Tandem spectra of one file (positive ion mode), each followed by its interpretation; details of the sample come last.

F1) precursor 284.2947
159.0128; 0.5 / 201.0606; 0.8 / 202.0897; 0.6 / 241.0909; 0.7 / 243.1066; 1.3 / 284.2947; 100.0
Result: Tentative composition C18H38NO+. This scan alone may not settle the call. Eluted at 19.6 min. CE 21.

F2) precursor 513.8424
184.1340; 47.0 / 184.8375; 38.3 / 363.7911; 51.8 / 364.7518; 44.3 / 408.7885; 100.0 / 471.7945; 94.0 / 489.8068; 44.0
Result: Reads as inorganic or metal-containing ion. (p = 0.80). Eluted at 19.6 min. CE 21.

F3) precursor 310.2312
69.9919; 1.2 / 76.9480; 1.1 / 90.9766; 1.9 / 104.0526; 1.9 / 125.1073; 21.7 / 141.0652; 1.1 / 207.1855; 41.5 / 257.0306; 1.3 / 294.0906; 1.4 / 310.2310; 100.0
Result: Tentative composition C17H32N3S+. (p = 0.56). Eluted at 19.6 min. CE 21.
Chance of each structure for C17H31N3S [M+H]+: N,N'-dicyclohexylthiomorpholine-4-carboximidamide, C1CCC(N=C(NC2CCCCC2)N2CCSCC2)CC1, p=0.46; other, p=0.54
Peaks: 310.2310: C17H32N3S+ precursor; 207.1855: C13H23N2+ (C4H9NS lost); 125.1073: C7H13N2+ (C10H19NS lost); 104.0526: C4H10NS+

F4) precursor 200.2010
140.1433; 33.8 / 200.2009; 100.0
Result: Ion C12H26NO+, likely [M+H]+ of C12H25NO; structure open. (p = 0.76). Eluted at 19.6 min. CE 21.
Peaks: 200.2009: C12H26NO+ precursor; 140.1433: C9H18N+ (C3H8O lost)

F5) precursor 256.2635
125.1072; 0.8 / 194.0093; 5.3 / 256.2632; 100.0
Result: Composition C16H34NO+; not identified further. May be an in-source fragment. The spectrum may be mixed. Eluted at 19.6 min. CE 21.

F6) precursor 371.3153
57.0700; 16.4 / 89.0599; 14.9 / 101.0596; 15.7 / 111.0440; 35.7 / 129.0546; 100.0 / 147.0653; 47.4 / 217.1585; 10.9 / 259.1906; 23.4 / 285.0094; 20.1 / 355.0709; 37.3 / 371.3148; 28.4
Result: Likely Di(2-ethylhexyl) adipate, CCCCC(CC)COC(=O)CCCCC(=O)OCC(CC)CCCC (C22H42O4, [M+H]+). Likely class: Fatty Acyls. (p = 0.73). Eluted at 19.6 min. CE 21.
Chance of each structure for C22H42O4 [M+H]+: Di(2-ethylhexyl) adipate, CCCCC(CC)COC(=O)CCCCC(=O)OCC(CC)CCCC, p=0.73; Dioctyl adipate, CCCCCCCCOC(=O)CCCCC(=O)OCCCCCCCC, p=0.07; other, p=0.20
Peaks: 371.3148: C22H43O4+ precursor; 259.1906: C14H27O4+ from *OC(=O)CCCCC(=O)OCC(CC)CCCC; 147.0653: C6H11O4+; 129.0546: C6H9O3+; 111.0440: C6H7O2+; 101.0596: C5H9O2+; 57.0700: C4H9+ from *CCCC

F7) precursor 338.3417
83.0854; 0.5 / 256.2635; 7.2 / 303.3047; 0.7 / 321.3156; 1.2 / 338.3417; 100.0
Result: Ion C22H44NO+, likely [M+H]+ of C22H43NO; structure open. (p = 0.75). Eluted at 19.7 min. CE 21.
Chance of each structure for C22H43NO [M+H]+: N-cyclohexylhexadecanamide, CCCCCCCCCCCCCCCC(=O)NC1CCCCC1, p=0.11; other, p=0.89
Peaks: 338.3417: C22H44NO+ precursor; 321.3156: C22H41O+ (NH3 lost); 303.3047: C22H39+ (H2O + NH3 lost); 256.2635: C16H34NO+ (C6H10 lost); 83.0854: C6H11+

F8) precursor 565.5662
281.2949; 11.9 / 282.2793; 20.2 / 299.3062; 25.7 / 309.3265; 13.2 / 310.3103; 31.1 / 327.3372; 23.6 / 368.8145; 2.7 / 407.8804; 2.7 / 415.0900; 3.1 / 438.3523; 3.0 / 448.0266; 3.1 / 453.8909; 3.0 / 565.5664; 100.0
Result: [M+H]+ of C36H72N2O2; probably N-[2-(hexadecanoylamino)ethyl]octadecanamide, CCCCCCCCCCCCCCCCCC(=O)NCCNC(=O)CCCCCCCCCCCCCCC or a near isomer. (p = 0.72). Eluted at 19.6 min. CE 21.
Chance of each structure for C36H72N2O2 [M+H]+: N-[2-(hexadecanoylamino)ethyl]octadecanamide, CCCCCCCCCCCCCCCCCC(=O)NCCNC(=O)CCCCCCCCCCCCCCC, p=0.72; other, p=0.28
Peaks: 565.5664: C36H73N2O2+ precursor; 327.3372: C20H43N2O+; 310.3103: C20H40NO+; 309.3265: C20H41N2+; 299.3062: C18H39N2O+; 282.2793: C18H36NO+; 281.2949: C18H37N2+

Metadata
Species: Homo sapiens; human cytomegalovirus
MS platform: Thermo Orbitrap Exploris 240
Preparation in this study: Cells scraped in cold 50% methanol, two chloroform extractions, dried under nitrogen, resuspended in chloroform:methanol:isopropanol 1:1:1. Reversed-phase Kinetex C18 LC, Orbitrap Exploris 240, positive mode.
Sample: strain: primary human foreskin fibroblasts (HFF); treatment: HCMV infection with vehicle (water); method: positive mode, reversed phase C18; time: 72 hours post infection; material: cultured primary fibroblast cells
Data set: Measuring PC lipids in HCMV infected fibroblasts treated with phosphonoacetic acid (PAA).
